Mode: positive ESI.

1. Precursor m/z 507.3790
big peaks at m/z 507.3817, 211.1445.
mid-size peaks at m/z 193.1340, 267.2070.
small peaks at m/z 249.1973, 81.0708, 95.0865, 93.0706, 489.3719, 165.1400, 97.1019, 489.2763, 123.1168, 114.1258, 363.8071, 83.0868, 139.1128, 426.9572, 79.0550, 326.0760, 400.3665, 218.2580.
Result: Formula candidates: C29H51N2O5+ 0.74. Top candidate: [M+H]+ of C29H50N2O5. Assuming C29H51N2O5+: fragment formulas: 489.3719 C29H49N2O4+, 267.2070 C15H27N2O2+, 249.1973 C15H25N2O+, 211.1445 C11H19N2O2+, 193.1340 C11H17N2O+, 165.1400 C10H17N2+, 139.1128 C9H15O+, 123.1168 C9H15+, 97.1019 C7H13+, 95.0865 C7H11+, 93.0706 C7H9+, 81.0708 C6H9+, 79.0550 C6H7+. RT = 8.4 min

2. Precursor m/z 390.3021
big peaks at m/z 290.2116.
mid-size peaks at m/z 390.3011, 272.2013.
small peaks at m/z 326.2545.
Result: Tentative composition C24H40NO3+. Estimated probability 0.61. RT = 8.6 min.
Peak assignments: 390.3011 C24H40NO3+ (precursor) | 290.2116 C18H28NO2+ | 272.2013 C18H26NO+

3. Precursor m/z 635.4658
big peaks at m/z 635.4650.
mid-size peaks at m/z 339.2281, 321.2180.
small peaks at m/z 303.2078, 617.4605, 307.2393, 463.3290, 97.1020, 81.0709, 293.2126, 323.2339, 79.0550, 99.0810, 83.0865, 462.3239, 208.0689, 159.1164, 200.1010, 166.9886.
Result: By mass alone: 99.0810 C6H11O+, 97.1020 C7H13+, 81.0709 C6H9+, 79.0550 C6H7+. RT = 8.6 min

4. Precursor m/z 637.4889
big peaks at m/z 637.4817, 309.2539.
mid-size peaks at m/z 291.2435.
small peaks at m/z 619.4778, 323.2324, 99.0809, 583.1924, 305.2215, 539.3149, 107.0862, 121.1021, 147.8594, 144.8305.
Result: Mass differences fit H2O to 619.4778. By mass alone: 99.0809 C6H11O+. RT = 9.0 min

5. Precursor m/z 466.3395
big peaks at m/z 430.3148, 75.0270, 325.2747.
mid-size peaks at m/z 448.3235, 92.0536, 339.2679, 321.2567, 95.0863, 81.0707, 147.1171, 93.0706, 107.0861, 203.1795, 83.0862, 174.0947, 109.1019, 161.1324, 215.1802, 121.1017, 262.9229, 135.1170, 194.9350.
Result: By mass alone: 161.1324 C12H17+, 147.1171 C11H15+, 135.1170 C10H15+, 121.1017 C9H13+, 109.1019 C8H13+, 107.0861 C8H11+, 95.0863 C7H11+, 93.0706 C7H9+, 83.0862 C6H11+, 81.0707 C6H9+. RT = 9.2 min

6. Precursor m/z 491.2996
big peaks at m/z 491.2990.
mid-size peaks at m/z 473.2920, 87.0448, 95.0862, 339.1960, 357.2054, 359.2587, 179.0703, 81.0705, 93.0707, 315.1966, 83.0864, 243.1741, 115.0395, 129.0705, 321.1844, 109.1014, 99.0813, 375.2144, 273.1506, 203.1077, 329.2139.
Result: Mass differences fit H2O to 473.2920, C5H8O4 to 359.2587. By mass alone: 129.0705 C10H9+, 115.0395 C5H7O3+, 109.1014 C8H13+, 99.0813 C6H11O+, 95.0862 C7H11+, 93.0707 C7H9+, 87.0448 C4H7O2+, 83.0864 C6H11+, 81.0705 C6H9+. Formula candidates: C27H40N4NaO3+ 0.08. RT = 9.2 min

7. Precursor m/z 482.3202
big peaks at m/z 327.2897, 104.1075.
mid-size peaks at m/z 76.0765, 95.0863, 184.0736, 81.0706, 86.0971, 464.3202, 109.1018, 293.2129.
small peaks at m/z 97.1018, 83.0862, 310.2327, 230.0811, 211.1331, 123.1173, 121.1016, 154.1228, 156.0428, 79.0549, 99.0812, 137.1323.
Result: By mass alone: 109.1018 C8H13+, 104.1075 C5H14NO+, 95.0863 C7H11+, 86.0971 C5H12N+, 81.0706 C6H9+, 76.0765 C3H10NO+. Commonly read as 104.1075 (choline), though other structures fit. RT = 9.6 min

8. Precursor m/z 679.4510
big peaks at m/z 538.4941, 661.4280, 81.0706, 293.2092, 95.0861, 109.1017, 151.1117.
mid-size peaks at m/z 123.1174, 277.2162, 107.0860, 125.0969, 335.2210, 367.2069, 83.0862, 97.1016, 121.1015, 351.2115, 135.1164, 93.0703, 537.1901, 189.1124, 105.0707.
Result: By mass alone: 125.0969 C8H13O+, 123.1174 C9H15+, 121.1015 C9H13+, 109.1017 C8H13+, 107.0860 C8H11+, 105.0707 C8H9+, 97.1016 C7H13+, 95.0861 C7H11+, 93.0703 C7H9+, 83.0862 C6H11+, 81.0706 C6H9+. RT = 9.6 min

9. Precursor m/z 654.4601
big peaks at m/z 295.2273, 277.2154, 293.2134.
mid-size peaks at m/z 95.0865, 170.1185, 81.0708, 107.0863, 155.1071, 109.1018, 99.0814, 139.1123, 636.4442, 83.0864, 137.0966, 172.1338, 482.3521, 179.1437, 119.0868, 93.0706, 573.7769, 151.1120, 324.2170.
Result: By mass alone: 170.1185 C9H16NO2+, 139.1123 C9H15O+, 137.0966 C9H13O+, 119.0868 C9H11+, 109.1018 C8H13+, 107.0863 C8H11+, 99.0814 C6H11O+, 95.0865 C7H11+, 93.0706 C7H9+, 83.0864 C6H11+, 81.0708 C6H9+. RT = 9.7 min

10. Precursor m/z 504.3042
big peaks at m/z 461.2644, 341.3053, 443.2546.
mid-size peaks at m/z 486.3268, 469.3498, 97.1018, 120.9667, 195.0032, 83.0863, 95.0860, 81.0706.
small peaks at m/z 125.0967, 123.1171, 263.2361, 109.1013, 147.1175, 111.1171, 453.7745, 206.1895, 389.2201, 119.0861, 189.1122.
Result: A weak lead: LPE 18:0, C23H48NO7P, [M+Na]+. This scan alone may not settle the call. Estimated probability 0.51. RT = 9.8 min.
Peak assignments: 461.2644 C21H43NaO7P+ loss of C2H5N | 443.2546 C21H41NaO6P+ loss of C2H7NO | 341.3053 C21H41O3+ | 263.2361 C16H32NaO+ | 195.0032 C3H9NaO6P+ | 147.1175 C11H15+ | 125.0967 C8H13O+ | 123.1171 C9H15+ | 109.1013 C8H13+ | 97.1018 C7H13+ | 95.0860 C7H11+ | 83.0863 C6H11+ | 81.0706 C6H9+

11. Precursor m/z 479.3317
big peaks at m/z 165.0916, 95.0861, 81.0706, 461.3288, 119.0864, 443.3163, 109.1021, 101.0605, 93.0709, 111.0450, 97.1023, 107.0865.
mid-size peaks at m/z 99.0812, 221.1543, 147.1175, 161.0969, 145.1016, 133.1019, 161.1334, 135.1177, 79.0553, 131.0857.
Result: By mass alone: 161.1334 C12H17+, 147.1175 C11H15+, 145.1016 C11H13+, 135.1177 C10H15+, 133.1019 C10H13+, 131.0857 C10H11+, 119.0864 C9H11+, 111.0450 C6H7O2+, 109.1021 C8H13+, 107.0865 C8H11+, 101.0605 C5H9O2+, 99.0812 C6H11O+, 97.1023 C7H13+, 95.0861 C7H11+, 93.0709 C7H9+, 81.0706 C6H9+, 79.0553 C6H7+. Formula candidates: C27H47N2O3S+ 0.09. RT = 10.0 min

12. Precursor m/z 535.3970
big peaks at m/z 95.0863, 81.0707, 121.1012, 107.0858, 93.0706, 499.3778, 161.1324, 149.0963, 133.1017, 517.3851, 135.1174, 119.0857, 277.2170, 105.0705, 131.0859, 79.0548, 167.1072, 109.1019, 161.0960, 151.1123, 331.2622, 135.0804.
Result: Mass differences fit 2 H2O to 499.3778. Formula candidates: C32H55O6+ 0.67; C30H56NaO6+ 0.14. Top candidate: [M+H]+ of C32H54O6. Assuming C32H55O6+: peaks explained: 499.3778 C32H51O4+, 277.2170 C18H29O2+, 167.1072 C10H15O2+, 161.1324 C12H17+, 161.0960 C11H13O+, 151.1123 C10H15O+, 149.0963 C10H13O+, 135.1174 C10H15+, 135.0804 C9H11O+, 133.1017 C10H13+, 131.0859 C10H11+, 121.1012 C9H13+, 119.0857 C9H11+, 109.1019 C8H13+, 107.0858 C8H11+, 105.0705 C8H9+, 95.0863 C7H11+, 93.0706 C7H9+, 81.0707 C6H9+, 79.0548 C6H7+. RT = 10.1 min

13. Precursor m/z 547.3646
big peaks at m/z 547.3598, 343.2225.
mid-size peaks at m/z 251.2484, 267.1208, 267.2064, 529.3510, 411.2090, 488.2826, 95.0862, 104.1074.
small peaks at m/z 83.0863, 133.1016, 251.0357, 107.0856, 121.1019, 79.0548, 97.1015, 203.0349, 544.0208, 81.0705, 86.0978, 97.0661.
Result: By mass alone: 133.1016 C10H13+, 104.1074 C5H14NO+, 95.0862 C7H11+, 83.0863 C6H11+. RT = 10.1 min

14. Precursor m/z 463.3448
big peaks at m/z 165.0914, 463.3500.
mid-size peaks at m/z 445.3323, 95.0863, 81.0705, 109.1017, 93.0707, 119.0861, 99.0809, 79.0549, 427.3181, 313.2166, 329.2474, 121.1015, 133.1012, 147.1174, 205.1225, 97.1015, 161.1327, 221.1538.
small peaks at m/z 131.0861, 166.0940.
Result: By mass alone: 161.1327 C12H17+, 147.1174 C11H15+, 133.1012 C10H13+, 121.1015 C9H13+, 119.0861 C9H11+, 109.1017 C8H13+, 99.0809 C6H11O+, 97.1015 C7H13+, 95.0863 C7H11+, 93.0707 C7H9+, 81.0705 C6H9+, 79.0549 C6H7+. Formula candidates: C27H48N2O2P+ 0.33; C28H48ClN2O+ 0.09. RT = 10.2 min

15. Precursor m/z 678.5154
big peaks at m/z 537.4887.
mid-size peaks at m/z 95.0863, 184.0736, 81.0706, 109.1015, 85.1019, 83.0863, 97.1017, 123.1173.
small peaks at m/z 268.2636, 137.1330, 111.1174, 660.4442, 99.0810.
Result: Formula candidates: C36H72NO10+ 0.68. Top candidate: [M+NH4]+ of C36H68O10. Assuming C36H72NO10+: fragment formulas: 537.4887 C34H65O4+, 268.2636 C17H34NO+, 137.1330 C10H17+, 123.1173 C9H15+, 109.1015 C8H13+, 97.1017 C7H13+, 95.0863 C7H11+, 85.1019 C6H13+, 83.0863 C6H11+, 81.0706 C6H9+. RT = 10.4 min

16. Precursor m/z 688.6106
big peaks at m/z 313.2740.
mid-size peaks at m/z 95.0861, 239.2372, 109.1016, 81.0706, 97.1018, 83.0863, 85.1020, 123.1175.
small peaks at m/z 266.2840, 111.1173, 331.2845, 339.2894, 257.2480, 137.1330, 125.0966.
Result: Tentative composition C40H82NO7+. Estimated probability 0.64. RT = 10.5 min.
Peak assignments: 313.2740 C19H37O3+ | 266.2840 C18H36N+ | 239.2372 C16H31O+ | 123.1175 C9H15+ | 109.1016 C8H13+ | 97.1018 C7H13+ | 95.0861 C7H11+ | 85.1020 C6H13+ | 83.0863 C6H11+ | 81.0706 C6H9+
Structure candidates for C40H78O7 [M+NH4]+, most likely first: CCCCCCCCCCCCCCCC(=O)OCC(COCCOCCOC)OC(=O)CCCCCCCCCCCCCCC 0.08 | CCCCCCCCCCCCCCCCCC(=O)OCC(O)COCC(O)COC(=O)CCCCCCCCCCCCCCC (in silico) 0.04 | CCCCCCCCCCCCCCCCCC(=O)OCC(CO)OC(CO)COC(=O)CCCCCCCCCCCCCCC 0.04 | not listed 0.84

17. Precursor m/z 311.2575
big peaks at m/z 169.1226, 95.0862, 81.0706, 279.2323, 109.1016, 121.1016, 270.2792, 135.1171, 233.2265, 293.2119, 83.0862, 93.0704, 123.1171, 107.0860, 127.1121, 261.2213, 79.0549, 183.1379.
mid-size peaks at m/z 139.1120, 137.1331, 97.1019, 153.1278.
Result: Likely the lipid FA 18:2;O methyl ester (C19H34O3, [M+H]+). Estimated probability 0.78. RT = 10.5 min.
Peak assignments: 279.2323 C18H31O2+ loss of CH4O | 261.2213 C18H29O+ loss of CH6O2 | 233.2265 C17H29+ loss of C2H6O3 | 183.1379 C11H19O2+ | 169.1226 C10H17O2+ | 153.1278 C10H17O+ | 139.1120 C9H15O+ | 137.1331 C10H17+ | 135.1171 C10H15+ | 127.1121 C8H15O+ | 123.1171 C9H15+ | 121.1016 C9H13+ | 109.1016 C8H13+ | 107.0860 C8H11+ | 97.1019 C7H13+ | 95.0862 C7H11+ | 93.0704 C7H9+ | 83.0862 C6H11+ | 81.0706 C6H9+ | 79.0549 C6H7+

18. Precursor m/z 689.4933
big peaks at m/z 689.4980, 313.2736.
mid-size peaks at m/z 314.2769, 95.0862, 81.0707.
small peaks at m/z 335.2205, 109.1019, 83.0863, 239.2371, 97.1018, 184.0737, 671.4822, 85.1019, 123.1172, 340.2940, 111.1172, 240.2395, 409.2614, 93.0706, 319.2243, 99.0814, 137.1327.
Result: By mass alone: 123.1172 C9H15+, 111.1172 C8H15+, 109.1019 C8H13+, 99.0814 C6H11O+, 97.1018 C7H13+, 95.0862 C7H11+, 93.0706 C7H9+, 85.1019 C6H13+, 83.0863 C6H11+, 81.0707 C6H9+. RT = 10.7 min

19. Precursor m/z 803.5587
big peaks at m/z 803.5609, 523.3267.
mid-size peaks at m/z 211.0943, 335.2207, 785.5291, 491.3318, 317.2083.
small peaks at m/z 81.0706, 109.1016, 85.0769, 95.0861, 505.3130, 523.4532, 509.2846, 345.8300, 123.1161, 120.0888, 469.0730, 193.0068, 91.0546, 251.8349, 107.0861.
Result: By mass alone: 109.1016 C8H13+, 107.0861 C8H11+, 95.0861 C7H11+, 91.0546 C7H7+, 85.0769 C4H9N2+, 81.0706 C6H9+. RT = 10.7 min

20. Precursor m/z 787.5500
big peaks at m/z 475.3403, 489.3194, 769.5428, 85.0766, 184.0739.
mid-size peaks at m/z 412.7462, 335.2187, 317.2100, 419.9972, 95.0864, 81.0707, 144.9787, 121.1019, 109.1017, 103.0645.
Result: Mass differences fit H2O to 769.5428. By mass alone: 121.1019 C9H13+, 109.1017 C8H13+, 95.0864 C7H11+, 85.0766 C4H9N2+, 81.0707 C6H9+. RT = 10.7 min

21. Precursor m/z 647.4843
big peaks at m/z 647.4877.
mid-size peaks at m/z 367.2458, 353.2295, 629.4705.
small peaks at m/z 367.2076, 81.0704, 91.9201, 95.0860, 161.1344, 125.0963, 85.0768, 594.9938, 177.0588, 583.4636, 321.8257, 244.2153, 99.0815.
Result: By mass alone: 99.0815 C6H11O+, 95.0860 C7H11+, 85.0768 C4H9N2+, 81.0704 C6H9+. RT = 10.8 min

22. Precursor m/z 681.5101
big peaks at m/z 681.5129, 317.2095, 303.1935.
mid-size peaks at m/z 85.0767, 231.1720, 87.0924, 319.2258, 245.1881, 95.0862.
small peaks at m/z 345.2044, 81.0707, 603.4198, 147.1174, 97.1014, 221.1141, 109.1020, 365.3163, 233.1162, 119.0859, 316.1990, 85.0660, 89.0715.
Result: By mass alone: 147.1174 C11H15+, 119.0859 C9H11+, 109.1020 C8H13+, 97.1014 C7H13+, 95.0862 C7H11+, 89.0715 C3H9N2O+, 87.0924 C4H11N2+, 85.0767 C4H9N2+, 81.0707 C6H9+. RT = 10.8 min

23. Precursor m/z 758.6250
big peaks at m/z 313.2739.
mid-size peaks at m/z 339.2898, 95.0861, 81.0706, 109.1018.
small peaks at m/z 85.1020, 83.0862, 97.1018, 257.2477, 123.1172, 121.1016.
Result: By mass alone: 109.1018 C8H13+, 95.0861 C7H11+, 81.0706 C6H9+. RT = 10.9 min

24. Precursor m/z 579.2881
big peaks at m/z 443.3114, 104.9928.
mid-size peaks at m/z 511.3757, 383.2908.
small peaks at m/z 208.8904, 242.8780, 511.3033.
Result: Formula candidates: C24H43N4O12+ 0.10. RT = 11.5 min

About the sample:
Source: Mus musculus
Mass spectrometer: Q Exactive
Treatment: iron-enriched diet (0.6% Fe)
Time: day 75
Material: feces
Method: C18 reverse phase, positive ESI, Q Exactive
Health: healthy
Extract: methanol-water (4:1)
Study: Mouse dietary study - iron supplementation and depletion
